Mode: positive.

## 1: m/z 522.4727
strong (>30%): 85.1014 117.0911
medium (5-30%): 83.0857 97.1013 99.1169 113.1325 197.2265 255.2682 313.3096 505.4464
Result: Likely formula C29H60O6 ([M+NH4]+, ion C29H64NO6+). Confidence 0.79. tR 6.4 min.
Peaks: 505.4464 = C29H61O6+ loss of NH3; 255.2682 = C17H35O+; 197.2265 = C14H29+; 117.0911 = C6H13O2+; 113.1325 = C8H17+; 99.1169 = C7H15+; 97.1013 = C7H13+; 85.1014 = C6H13+; 83.0857 = C6H11+
Structure candidates for C29H60O6 [M+NH4]+, most likely first: CCCCCCCCCCCCCCOCC(C)OCC(C)OCC(C)OCC(C)OCC(C)O (in silico), p=0.18; something else, p=0.82

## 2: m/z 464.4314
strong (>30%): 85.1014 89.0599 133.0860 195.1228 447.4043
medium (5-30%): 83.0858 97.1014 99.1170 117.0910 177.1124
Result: [M+NH4]+ of C26H54O5; a weak lead is 2-[2-[2-(2-octadecoxyethoxy)ethoxy]ethoxy]ethanol, CCCCCCCCCCCCCCCCCCOCCOCCOCCOCCO or something close to it. Likely class: Organooxygen compounds. Confidence 0.68. tR 6.3 min.
Peaks: 447.4043 = C26H55O5+ loss of NH3; 195.1228 = C8H19O5+; 117.0910 = C6H13O2+; 99.1170 = C7H15+; 97.1014 = C7H13+; 85.1014 = C6H13+; 83.0858 = C6H11+
Structure candidates for C26H54O5 [M+NH4]+, most likely first: 2-[2-[2-(2-octadecoxyethoxy)ethoxy]ethoxy]ethanol, CCCCCCCCCCCCCCCCCCOCCOCCOCCOCCO, p=0.68; something else, p=0.32

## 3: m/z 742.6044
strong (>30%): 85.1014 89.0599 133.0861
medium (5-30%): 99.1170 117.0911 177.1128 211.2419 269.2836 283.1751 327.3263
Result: Likely formula C39H80O11 ([M+NH4]+, ion C39H84NO11+). Likely class: Organooxygen compounds. This scan alone may not settle the call. Confidence 0.79. tR 6.3 min.
Peaks: 327.3263 = C21H43O2+; 283.1751 = C12H27O7+; 269.2836 = C18H37O+; 211.2419 = C15H31+; 117.0911 = C6H13O2+; 99.1170 = C7H15+; 85.1014 = C6H13+

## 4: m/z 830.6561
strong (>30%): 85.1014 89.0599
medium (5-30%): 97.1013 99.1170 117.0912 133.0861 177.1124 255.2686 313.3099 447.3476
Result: Likely formula C43H88O13 ([M+NH4]+, ion C43H92NO13+). Likely class: Organooxygen compounds. Confidence 0.90. tR 6.3 min.
Peaks: 447.3476 = C28H47O4+; 313.3099 = C20H41O2+; 255.2686 = C17H35O+; 177.1124 = C8H17O4+; 133.0861 = C6H13O3+; 117.0912 = C6H13O2+; 99.1170 = C7H15+; 97.1013 = C7H13+; 89.0599 = C4H9O2+; 85.1014 = C6H13+

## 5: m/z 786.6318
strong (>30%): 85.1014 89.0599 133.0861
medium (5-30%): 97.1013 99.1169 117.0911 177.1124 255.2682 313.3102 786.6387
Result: [M+NH4]+ of C41H84O12; a weak lead is CCCCCCCCCCCCCCOCC(C)OCC(C)OCC(C)OCC(C)OCC(C)OCCOCCOCCOCCOCCOCCO or something close to it. Confidence 0.51. tR 6.3 min.
Peaks: 786.6387 = C41H88NO12+ precursor; 313.3102 = C20H41O2+; 255.2682 = C17H35O+; 117.0911 = C6H13O2+; 99.1169 = C7H15+; 97.1013 = C7H13+; 85.1014 = C6H13+
Structure candidates for C41H84O12 [M+NH4]+, most likely first: CCCCCCCCCCCCCCOCC(C)OCC(C)OCC(C)OCC(C)OCC(C)OCCOCCOCCOCCOCCOCCO, p=0.11; something else, p=0.89

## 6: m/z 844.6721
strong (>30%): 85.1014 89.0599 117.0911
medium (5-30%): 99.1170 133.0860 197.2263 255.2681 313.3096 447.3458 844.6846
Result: Likely formula C44H90O13 ([M+NH4]+, ion C44H94NO13+). Likely class: Organooxygen compounds. Confidence 0.88. tR 6.4 min.
Peaks: 447.3458 = C28H47O4+; 313.3096 = C20H41O2+; 255.2681 = C17H35O+; 197.2263 = C14H29+; 117.0911 = C6H13O2+; 99.1170 = C7H15+; 85.1014 = C6H13+
Structure candidates for C44H90O13 [M+NH4]+, most likely first: CCCCCCCCCCCCCCOCC(C)OCC(C)OCC(C)OCC(C)OCC(C)OCC(C)OCCOCCOCCOCCOCCOCCO, p=0.11; something else, p=0.89

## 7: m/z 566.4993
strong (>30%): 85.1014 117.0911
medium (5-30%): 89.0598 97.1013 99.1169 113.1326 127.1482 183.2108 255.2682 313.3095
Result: Likely formula C31H64O7 ([M+NH4]+, ion C31H68NO7+). Confidence 0.87. tR 6.4 min.
Peaks: 255.2682 = C17H35O+; 183.2108 = C13H27+; 127.1482 = C9H19+; 117.0911 = C6H13O2+; 113.1326 = C8H17+; 99.1169 = C7H15+; 97.1013 = C7H13+; 85.1014 = C6H13+

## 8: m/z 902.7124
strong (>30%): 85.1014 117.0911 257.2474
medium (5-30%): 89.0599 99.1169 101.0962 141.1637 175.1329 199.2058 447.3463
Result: By mass alone: 141.1637 C10H21+, 99.1169 C7H15+, 89.0599 C4H9O2+, 85.1014 C6H13+. tR 6.4 min.

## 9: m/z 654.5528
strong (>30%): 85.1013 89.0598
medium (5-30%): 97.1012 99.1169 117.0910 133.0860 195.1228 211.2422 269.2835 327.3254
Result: Likely formula C35H72O9 ([M+NH4]+, ion C35H76NO9+). Confidence 0.92. tR 6.4 min.
Peaks: 327.3254 = C21H43O2+; 269.2835 = C18H37O+; 211.2422 = C15H31+; 195.1228 = C8H19O5+; 117.0910 = C6H13O2+; 99.1169 = C7H15+; 97.1012 = C7H13+; 85.1013 = C6H13+
Structure candidates for C35H72O9 [M+NH4]+, most likely first: CCCCCCCCCCCCCCCOCCOCCOCCOCCOCCOCCOCCOCCOCCCC, p=0.18; something else, p=0.82

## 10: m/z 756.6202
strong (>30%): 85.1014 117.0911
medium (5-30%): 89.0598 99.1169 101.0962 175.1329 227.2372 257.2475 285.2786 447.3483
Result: By mass alone: 99.1169 C7H15+, 89.0598 C4H9O2+, 85.1014 C6H13+. tR 6.4 min.

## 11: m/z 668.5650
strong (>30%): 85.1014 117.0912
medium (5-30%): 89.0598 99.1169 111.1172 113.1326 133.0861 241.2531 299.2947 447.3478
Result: [M+NH4]+ of C36H74O9; a weak lead is CCCCCCCCCCCCCCCOCC(C)OCC(C)OCC(C)OCC(C)OCC(C)OCCOCCOCCO or something close to it. Likely class: Organooxygen compounds. Confidence 0.51. tR 6.3 min.
Peaks: 299.2947 = C19H39O2+; 241.2531 = C16H33O+; 117.0912 = C6H13O2+; 113.1326 = C8H17+; 111.1172 = C8H15+; 99.1169 = C7H15+; 85.1014 = C6H13+
Structure candidates for C36H74O9 [M+NH4]+, most likely first: CCCCCCCCCCCCCCCOCC(C)OCC(C)OCC(C)OCC(C)OCC(C)OCCOCCOCCO, p=0.05; CCCCCCCCCCCCCCOCC(C)OCC(C)OCC(C)OCC(C)OCC(C)OCC(C)OCCOCCO, p=0.04; CCCCCCCCCCCCCOCC(C)OCC(C)OCC(C)OCC(C)OCC(C)OCC(C)OCCOCCOC (in silico), p=0.03; something else, p=0.88

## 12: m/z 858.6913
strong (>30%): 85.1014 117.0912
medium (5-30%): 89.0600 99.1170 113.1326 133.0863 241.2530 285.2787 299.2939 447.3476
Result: Tentative composition C45H96NO13+. This scan alone may not settle the call. Confidence 0.65. tR 6.5 min.
Peaks: 447.3476 = C28H47O4+; 299.2939 = C19H39O2+; 285.2787 = C18H37O2+; 241.2530 = C16H33O+; 117.0912 = C6H13O2+; 113.1326 = C8H17+; 99.1170 = C7H15+; 85.1014 = C6H13+

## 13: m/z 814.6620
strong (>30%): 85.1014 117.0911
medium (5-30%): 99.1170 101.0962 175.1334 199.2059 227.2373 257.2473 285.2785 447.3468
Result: By mass alone: 99.1170 C7H15+, 85.1014 C6H13+. tR 6.5 min.

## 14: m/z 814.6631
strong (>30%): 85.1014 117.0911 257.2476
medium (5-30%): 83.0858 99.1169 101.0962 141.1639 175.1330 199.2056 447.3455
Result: By mass alone: 141.1639 C10H21+, 99.1169 C7H15+, 85.1014 C6H13+, 83.0858 C6H11+. tR 6.4 min.

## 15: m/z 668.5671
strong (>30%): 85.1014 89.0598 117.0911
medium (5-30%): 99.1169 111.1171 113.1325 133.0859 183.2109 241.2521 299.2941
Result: [M+NH4]+ of C36H74O9; a weak lead is CCCCCCCCCCCCCCCOCC(C)OCC(C)OCC(C)OCC(C)OCC(C)OCCOCCOCCO or something close to it. Likely class: Organooxygen compounds. Confidence 0.51. tR 6.4 min.
Peaks: 299.2941 = C19H39O2+; 241.2521 = C16H33O+; 183.2109 = C13H27+; 117.0911 = C6H13O2+; 113.1325 = C8H17+; 111.1171 = C8H15+; 99.1169 = C7H15+; 85.1014 = C6H13+
Structure candidates for C36H74O9 [M+NH4]+, most likely first: CCCCCCCCCCCCCCCOCC(C)OCC(C)OCC(C)OCC(C)OCC(C)OCCOCCOCCO, p=0.05; CCCCCCCCCCCCCCOCC(C)OCC(C)OCC(C)OCC(C)OCC(C)OCC(C)OCCOCCO, p=0.04; CCCCCCCCCCCCCOCC(C)OCC(C)OCC(C)OCC(C)OCC(C)OCC(C)OCCOCCOC (in silico), p=0.03; something else, p=0.88

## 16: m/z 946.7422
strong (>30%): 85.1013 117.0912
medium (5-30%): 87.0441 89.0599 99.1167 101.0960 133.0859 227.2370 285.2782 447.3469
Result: By mass alone: 99.1167 C7H15+, 89.0599 C4H9O2+, 87.0441 C4H7O2+, 85.1013 C6H13+. Possible markers: 89.0599 (polyethylene glycol unit). tR 6.5 min.

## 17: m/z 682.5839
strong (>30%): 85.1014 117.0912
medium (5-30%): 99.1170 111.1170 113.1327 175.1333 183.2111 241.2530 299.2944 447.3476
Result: Likely formula C37H76O9 ([M+NH4]+, ion C37H80NO9+). This scan alone may not settle the call. Confidence 0.85. tR 6.5 min.
Peaks: 299.2944 = C19H39O2+; 241.2530 = C16H33O+; 183.2111 = C13H27+; 175.1333 = C9H19O3+; 117.0912 = C6H13O2+; 113.1327 = C8H17+; 111.1170 = C8H15+; 99.1170 = C7H15+; 85.1014 = C6H13+

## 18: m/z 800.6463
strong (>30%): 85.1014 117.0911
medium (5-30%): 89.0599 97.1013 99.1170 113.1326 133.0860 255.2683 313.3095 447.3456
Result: Likely formula C42H86O12 ([M+NH4]+, ion C42H90NO12+). Confidence 0.88. tR 6.4 min.
Peaks: 313.3095 = C20H41O2+; 255.2683 = C17H35O+; 117.0911 = C6H13O2+; 113.1326 = C8H17+; 99.1170 = C7H15+; 97.1013 = C7H13+; 85.1014 = C6H13+
Structure candidates for C42H86O12 [M+NH4]+, most likely first: CCCCCCCCCCCCCCOCC(C)OCC(C)OCC(C)OCC(C)OCC(C)OCC(C)OCCOCCOCCOCCOCCO, p=0.25; something else, p=0.75

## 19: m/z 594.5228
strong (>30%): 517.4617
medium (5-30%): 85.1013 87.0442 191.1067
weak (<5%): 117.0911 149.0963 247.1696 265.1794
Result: By mass alone: 87.0442 C4H7O2+, 85.1013 C6H13+. Formula candidates: C40H68NO2+ (score 0.35, explains 89%). tR 6.4 min.

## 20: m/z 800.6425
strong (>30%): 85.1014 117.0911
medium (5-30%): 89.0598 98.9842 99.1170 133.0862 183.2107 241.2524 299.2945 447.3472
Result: Likely formula C42H86O12 ([M+NH4]+, ion C42H90NO12+). Confidence 0.86. tR 6.4 min.
Peaks: 299.2945 = C19H39O2+; 241.2524 = C16H33O+; 183.2107 = C13H27+; 117.0911 = C6H13O2+; 99.1170 = C7H15+; 85.1014 = C6H13+
Structure candidates for C42H86O12 [M+NH4]+, most likely first: CCCCCCCCCCCCCCOCC(C)OCC(C)OCC(C)OCC(C)OCC(C)OCC(C)OCCOCCOCCOCCOCCO, p=0.25; something else, p=0.75

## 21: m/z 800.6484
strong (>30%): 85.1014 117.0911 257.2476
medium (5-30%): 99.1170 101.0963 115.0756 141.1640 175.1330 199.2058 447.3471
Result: Likely formula C42H86O12 ([M+NH4]+, ion C42H90NO12+). This scan alone may not settle the call. Confidence 0.79. tR 6.3 min.
Peaks: 257.2476 = C16H33O2+; 199.2058 = C13H27O+; 175.1330 = C9H19O3+; 141.1640 = C10H21+; 117.0911 = C6H13O2+; 115.0756 = C6H11O2+; 101.0963 = C6H13O+; 99.1170 = C7H15+; 85.1014 = C6H13+
Structure candidates for C42H86O12 [M+NH4]+, most likely first: CCCCCCCCCCCCCCOCC(C)OCC(C)OCC(C)OCC(C)OCC(C)OCC(C)OCCOCCOCCOCCOCCO, p=0.18; something else, p=0.82

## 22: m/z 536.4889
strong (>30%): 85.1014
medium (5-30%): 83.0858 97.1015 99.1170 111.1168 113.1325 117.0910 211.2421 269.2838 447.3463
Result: Tentative composition C30H66NO6+. This scan alone may not settle the call. Confidence 0.72. tR 6.5 min.
Peaks: 269.2838 = C18H37O+; 211.2421 = C15H31+; 117.0910 = C6H13O2+; 113.1325 = C8H17+; 111.1168 = C8H15+; 99.1170 = C7H15+; 97.1015 = C7H13+; 85.1014 = C6H13+; 83.0858 = C6H11+
Structure candidates for C30H62O6 [M+NH4]+, most likely first: CCCCCCCCCCOCCOCCOCCOCCOCCOCCCCCCCCCC, p=0.16; CCCCCCCCCCCCCCCCCCCCOCCOCCOCCOCCOCCO (in silico), p=0.06; something else, p=0.78

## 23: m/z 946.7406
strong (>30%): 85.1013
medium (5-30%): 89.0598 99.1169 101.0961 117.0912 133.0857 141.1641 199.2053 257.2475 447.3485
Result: By mass alone: 141.1641 C10H21+, 99.1169 C7H15+, 89.0598 C4H9O2+, 85.1013 C6H13+. tR 6.4 min.

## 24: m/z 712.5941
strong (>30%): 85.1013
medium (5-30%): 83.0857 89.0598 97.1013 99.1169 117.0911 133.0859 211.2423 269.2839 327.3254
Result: By mass alone: 99.1169 C7H15+, 97.1013 C7H13+, 89.0598 C4H9O2+, 85.1013 C6H13+, 83.0857 C6H11+. Possible markers: 89.0598 (polyethylene glycol unit). tR 6.5 min.

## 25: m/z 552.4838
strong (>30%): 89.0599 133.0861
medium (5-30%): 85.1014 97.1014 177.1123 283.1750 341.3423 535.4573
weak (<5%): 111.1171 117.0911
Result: [M+NH4]+ of C30H62O7; a weak lead is CCCCCCCCCCCCCCCCCCOCCOCCOCCOCCOCCOCCO or something close to it. Likely class: Organooxygen compounds. Confidence 0.65. tR 6.3 min.
Peaks: 535.4573 = C30H63O7+ loss of NH3; 283.1750 = C12H27O7+; 97.1014 = C7H13+; 85.1014 = C6H13+
Structure candidates for C30H62O7 [M+NH4]+, most likely first: CCCCCCCCCCCCCCCCCCOCCOCCOCCOCCOCCOCCO, p=0.65; something else, p=0.35

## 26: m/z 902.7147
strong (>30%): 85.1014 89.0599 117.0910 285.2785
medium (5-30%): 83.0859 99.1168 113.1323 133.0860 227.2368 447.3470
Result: By mass alone: 113.1323 C8H17+, 99.1168 C7H15+, 89.0599 C4H9O2+, 85.1014 C6H13+, 83.0859 C6H11+. Possible markers: 89.0599 (polyethylene glycol unit). tR 6.5 min.

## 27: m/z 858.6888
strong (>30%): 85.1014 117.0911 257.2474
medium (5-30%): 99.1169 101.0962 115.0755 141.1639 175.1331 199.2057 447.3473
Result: Likely formula C45H92O13 ([M+NH4]+, ion C45H96NO13+). Likely class: Organooxygen compounds. This scan alone may not settle the call. Confidence 0.79. tR 6.5 min.
Peaks: 447.3473 = C28H47O4+; 257.2474 = C16H33O2+; 199.2057 = C13H27O+; 175.1331 = C9H19O3+; 141.1639 = C10H21+; 117.0911 = C6H13O2+; 115.0755 = C6H11O2+; 101.0962 = C6H13O+; 99.1169 = C7H15+; 85.1014 = C6H13+

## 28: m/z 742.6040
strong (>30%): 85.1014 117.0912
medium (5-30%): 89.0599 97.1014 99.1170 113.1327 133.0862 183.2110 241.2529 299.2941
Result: Likely formula C39H80O11 ([M+NH4]+, ion C39H84NO11+). Likely class: Organooxygen compounds. This scan alone may not settle the call. Confidence 0.81. tR 6.3 min.
Peaks: 299.2941 = C19H39O2+; 241.2529 = C16H33O+; 183.2110 = C13H27+; 117.0912 = C6H13O2+; 113.1327 = C8H17+; 99.1170 = C7H15+; 97.1014 = C7H13+; 85.1014 = C6H13+

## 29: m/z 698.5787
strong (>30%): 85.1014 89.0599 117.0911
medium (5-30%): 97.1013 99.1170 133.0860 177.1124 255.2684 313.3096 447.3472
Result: Likely formula C37H76O10 ([M+NH4]+, ion C37H80NO10+). This scan alone may not settle the call. Confidence 0.75. tR 6.3 min.
Peaks: 313.3096 = C20H41O2+; 255.2684 = C17H35O+; 117.0911 = C6H13O2+; 99.1170 = C7H15+; 97.1013 = C7H13+; 85.1014 = C6H13+
Structure candidates for C37H76O10 [M+NH4]+, most likely first: CCCCCCCCCCOCC(C)OCC(C)OCC(C)OCC(C)OCC(C)OCC(C)OCC(C)OCC(C)OCC(C)O (in silico), p=0.13; something else, p=0.87

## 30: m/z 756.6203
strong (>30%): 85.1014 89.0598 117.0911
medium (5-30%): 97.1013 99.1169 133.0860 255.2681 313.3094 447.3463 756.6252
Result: By mass alone: 99.1169 C7H15+, 97.1013 C7H13+, 89.0598 C4H9O2+, 85.1014 C6H13+. Possible markers: 89.0598 (polyethylene glycol unit). tR 6.5 min.

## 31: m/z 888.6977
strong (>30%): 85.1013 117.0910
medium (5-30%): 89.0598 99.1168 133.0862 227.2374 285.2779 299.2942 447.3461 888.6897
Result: Likely formula C46H94O14 ([M+NH4]+, ion C46H98NO14+). Confidence 0.73. tR 6.4 min.
Peaks: 888.6897 = C46H98NO14+ precursor; 447.3461 = C28H47O4+; 299.2942 = C19H39O2+; 285.2779 = C18H37O2+; 227.2374 = C15H31O+; 133.0862 = C6H13O3+; 117.0910 = C6H13O2+; 99.1168 = C7H15+; 89.0598 = C4H9O2+; 85.1013 = C6H13+

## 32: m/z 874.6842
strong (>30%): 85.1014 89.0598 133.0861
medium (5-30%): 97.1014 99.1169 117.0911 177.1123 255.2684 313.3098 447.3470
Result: Likely formula C45H92O14 ([M+NH4]+, ion C45H96NO14+). Likely class: Organooxygen compounds. Confidence 0.77. tR 6.3 min.
Peaks: 447.3470 = C28H47O4+; 313.3098 = C20H41O2+; 255.2684 = C17H35O+; 177.1123 = C8H17O4+; 133.0861 = C6H13O3+; 117.0911 = C6H13O2+; 99.1169 = C7H15+; 97.1014 = C7H13+; 89.0598 = C4H9O2+; 85.1014 = C6H13+

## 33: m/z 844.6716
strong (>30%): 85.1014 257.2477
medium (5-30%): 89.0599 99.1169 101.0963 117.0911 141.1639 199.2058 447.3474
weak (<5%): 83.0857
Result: Likely formula C44H90O13 ([M+NH4]+, ion C44H94NO13+). Likely class: Organooxygen compounds. This scan alone may not settle the call. Confidence 0.88. tR 6.3 min.
Peaks: 447.3474 = C28H47O4+; 257.2477 = C16H33O2+; 199.2058 = C13H27O+; 141.1639 = C10H21+; 117.0911 = C6H13O2+; 101.0963 = C6H13O+; 99.1169 = C7H15+; 85.1014 = C6H13+; 83.0857 = C6H11+

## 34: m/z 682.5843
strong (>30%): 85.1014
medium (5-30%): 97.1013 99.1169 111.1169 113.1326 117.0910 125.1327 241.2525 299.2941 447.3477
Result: Likely formula C37H76O9 ([M+NH4]+, ion C37H80NO9+). This scan alone may not settle the call. Confidence 0.82. tR 6.4 min.
Peaks: 299.2941 = C19H39O2+; 241.2525 = C16H33O+; 125.1327 = C9H17+; 117.0910 = C6H13O2+; 113.1326 = C8H17+; 111.1169 = C8H15+; 99.1169 = C7H15+; 97.1013 = C7H13+; 85.1014 = C6H13+

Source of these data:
Species: Amycolatopsis
Instrument: Q-Exactive
Preparation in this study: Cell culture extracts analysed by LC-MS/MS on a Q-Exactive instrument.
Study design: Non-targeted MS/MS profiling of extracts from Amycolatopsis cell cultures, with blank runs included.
Material: cell culture extract
Method: Q-Exactive LC-MS/MS
Project: Amycolatopsis Extracts
